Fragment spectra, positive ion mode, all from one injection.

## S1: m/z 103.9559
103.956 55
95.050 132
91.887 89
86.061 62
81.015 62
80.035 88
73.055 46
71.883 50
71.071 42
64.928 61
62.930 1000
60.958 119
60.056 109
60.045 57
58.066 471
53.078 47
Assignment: No confident formula. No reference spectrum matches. Observed at 218 s.

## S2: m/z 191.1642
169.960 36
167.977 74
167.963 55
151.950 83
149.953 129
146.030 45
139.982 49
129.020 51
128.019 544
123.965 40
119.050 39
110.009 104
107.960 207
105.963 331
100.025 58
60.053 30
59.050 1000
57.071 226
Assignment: Ion C10H23O3+, likely [M+H]+ of C10H22O3; structure open. Much of the strong signal is not assigned to this ion. Observed at 218 s.

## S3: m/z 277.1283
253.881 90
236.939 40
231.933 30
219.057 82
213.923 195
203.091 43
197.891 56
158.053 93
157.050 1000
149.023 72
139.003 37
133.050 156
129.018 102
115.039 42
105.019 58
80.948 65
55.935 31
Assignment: Fragments: 157.050 C7H9O4+, 133.050 C5H9O4+, 129.018 C5H5O4+. Likely Triethyl citrate, CCOC(=O)CC(O)(CC(=O)OCC)C(=O)OCC (C12H20O7, [M+H]+). Likely class: Carboxylic acids and derivatives. Confidence 0.90. Observed at 219 s.
Structure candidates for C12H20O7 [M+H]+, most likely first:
Triethyl citrate, CCOC(=O)CC(O)(CC(=O)OCC)C(=O)OCC (0.90)
not listed (0.10)

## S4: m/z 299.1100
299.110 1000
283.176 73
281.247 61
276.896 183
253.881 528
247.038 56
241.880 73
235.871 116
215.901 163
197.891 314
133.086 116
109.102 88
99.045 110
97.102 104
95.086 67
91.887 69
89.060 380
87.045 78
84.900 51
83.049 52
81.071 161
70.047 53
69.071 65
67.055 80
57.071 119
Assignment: Best ion formula, uncertain: C12H20NaO7+. This scan alone may not settle the call. Observed at 219 s.

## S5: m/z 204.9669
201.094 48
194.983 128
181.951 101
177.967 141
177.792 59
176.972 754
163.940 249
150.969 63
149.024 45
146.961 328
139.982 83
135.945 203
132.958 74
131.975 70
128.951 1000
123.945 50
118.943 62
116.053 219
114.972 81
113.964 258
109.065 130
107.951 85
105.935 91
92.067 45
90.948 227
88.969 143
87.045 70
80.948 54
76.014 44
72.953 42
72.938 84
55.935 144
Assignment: Likely inorganic or metal-containing ion. Confidence 0.80. Observed at 220 s.

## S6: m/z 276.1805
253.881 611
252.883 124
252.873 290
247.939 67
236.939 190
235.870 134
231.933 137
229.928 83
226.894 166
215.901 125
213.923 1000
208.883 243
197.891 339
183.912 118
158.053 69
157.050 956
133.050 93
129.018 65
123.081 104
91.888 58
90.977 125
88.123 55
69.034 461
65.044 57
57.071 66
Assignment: Peaks explained: 133.050 C5H9O4+, 123.081 C8H11O+, 69.034 C4H5O+, 57.071 C4H9+. Ion C13H26NO5+, likely [M+NH4]+ of C13H22O5; structure open. Much of the strong signal is not assigned to this ion. Observed at 221 s.

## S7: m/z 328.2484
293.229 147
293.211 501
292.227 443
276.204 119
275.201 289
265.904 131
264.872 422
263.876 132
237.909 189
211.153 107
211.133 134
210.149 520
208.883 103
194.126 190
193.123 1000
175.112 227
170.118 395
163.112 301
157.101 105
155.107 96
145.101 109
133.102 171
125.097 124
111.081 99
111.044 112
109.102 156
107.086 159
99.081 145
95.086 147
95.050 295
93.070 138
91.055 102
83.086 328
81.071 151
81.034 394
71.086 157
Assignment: Losses from the precursor: H2O + NH3 to 293.211, 2 H2O to 292.227. Peaks explained: 293.211 C18H29O3+, 292.227 C18H30NO2+, 210.149 C12H20NO2+. Best ion formula, uncertain: C18H34NO4+. Confidence 0.84. Observed at 221 s.

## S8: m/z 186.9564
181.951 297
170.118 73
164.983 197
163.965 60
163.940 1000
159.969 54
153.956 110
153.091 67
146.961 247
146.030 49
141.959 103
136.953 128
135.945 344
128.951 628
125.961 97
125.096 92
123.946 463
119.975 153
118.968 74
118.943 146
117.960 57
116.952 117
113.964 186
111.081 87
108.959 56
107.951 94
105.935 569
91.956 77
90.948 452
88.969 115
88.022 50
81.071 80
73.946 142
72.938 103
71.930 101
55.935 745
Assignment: Likely inorganic or metal-containing ion. Confidence 0.80. Observed at 222 s.

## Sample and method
MS platform: Q Exactive
Study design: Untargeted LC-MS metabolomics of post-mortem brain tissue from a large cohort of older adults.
Run type: blank
Title: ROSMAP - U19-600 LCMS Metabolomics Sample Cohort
Tags: brain
